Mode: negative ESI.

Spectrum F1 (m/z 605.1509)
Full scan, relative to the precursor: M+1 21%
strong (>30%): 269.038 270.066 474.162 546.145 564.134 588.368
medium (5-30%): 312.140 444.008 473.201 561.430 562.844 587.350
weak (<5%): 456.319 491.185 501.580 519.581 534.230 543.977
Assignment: Best ion formula, uncertain: C28H29O15-. A better scan would help confirm this. Some main peaks are unassigned, so the spectrum may be mixed. Retention 98.7 min. Energy setting: 35.

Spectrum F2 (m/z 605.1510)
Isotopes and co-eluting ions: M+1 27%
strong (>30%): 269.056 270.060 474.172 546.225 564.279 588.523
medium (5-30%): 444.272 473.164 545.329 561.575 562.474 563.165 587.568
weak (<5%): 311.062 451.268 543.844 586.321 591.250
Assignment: Best ion formula, uncertain: C28H29O15-. Some main peaks are unassigned, so the spectrum may be mixed. Retention 98.7 min. Energy setting: 35.

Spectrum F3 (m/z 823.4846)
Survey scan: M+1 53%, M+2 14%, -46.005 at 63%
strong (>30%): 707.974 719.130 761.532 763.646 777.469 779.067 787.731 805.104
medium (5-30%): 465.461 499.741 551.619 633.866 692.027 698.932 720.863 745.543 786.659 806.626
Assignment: Best ion formula, uncertain: C44H71O14-. Some main peaks are unassigned, so the spectrum may be mixed. Retention 98.5 min. Energy setting: 35.

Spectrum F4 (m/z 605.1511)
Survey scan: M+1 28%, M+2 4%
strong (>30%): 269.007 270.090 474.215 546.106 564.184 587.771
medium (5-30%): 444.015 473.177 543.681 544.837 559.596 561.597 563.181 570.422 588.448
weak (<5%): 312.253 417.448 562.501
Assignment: Best ion formula, uncertain: C28H29O15-. A better scan would help confirm this. Retention 98.8 min. Energy setting: 35.

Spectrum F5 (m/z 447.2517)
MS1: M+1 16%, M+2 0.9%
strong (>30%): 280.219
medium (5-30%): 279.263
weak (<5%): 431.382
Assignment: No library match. Ranked ion formulas (unconfirmed): C22H40O7P- 0.34. Retention 98.4 min. Energy setting: 35.

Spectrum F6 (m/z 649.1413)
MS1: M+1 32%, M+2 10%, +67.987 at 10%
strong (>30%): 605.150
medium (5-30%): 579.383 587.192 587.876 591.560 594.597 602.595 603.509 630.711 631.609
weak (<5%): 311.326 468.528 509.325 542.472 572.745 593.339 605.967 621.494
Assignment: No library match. Ranked ion formulas (unconfirmed): C29H29O17- 0.14; C21H35N2O17P2- 0.11. Losses from the precursor: CO2 to 605.150. Retention 98.8 min. Energy setting: 35.

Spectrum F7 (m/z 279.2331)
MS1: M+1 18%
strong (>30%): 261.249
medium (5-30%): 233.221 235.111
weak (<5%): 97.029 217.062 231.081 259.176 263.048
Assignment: Best ion formula, uncertain: C18H31O2-. Some main peaks are unassigned, so the spectrum may be mixed. Retention 98.8 min. Energy setting: 35.

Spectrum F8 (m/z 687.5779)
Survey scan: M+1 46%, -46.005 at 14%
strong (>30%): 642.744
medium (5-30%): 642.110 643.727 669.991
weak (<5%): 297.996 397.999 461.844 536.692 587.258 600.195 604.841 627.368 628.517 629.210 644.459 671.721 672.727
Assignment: Best ion formula, uncertain: C40H79O8-. Some main peaks are unassigned, so the spectrum may be mixed. Retention 98.6 min. Energy setting: 35.

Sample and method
Listed for the study as a whole: Petroselinum crispum, blank sample
Mass spectrometer: LTQ-FT (Thermo Fisher Scientific)
This injection: cultivar: Paramount; treatment: greenhouse grown; tissue: shoot; organism: Petroselinum crispum
Data set: LC-MS analysis of parsley
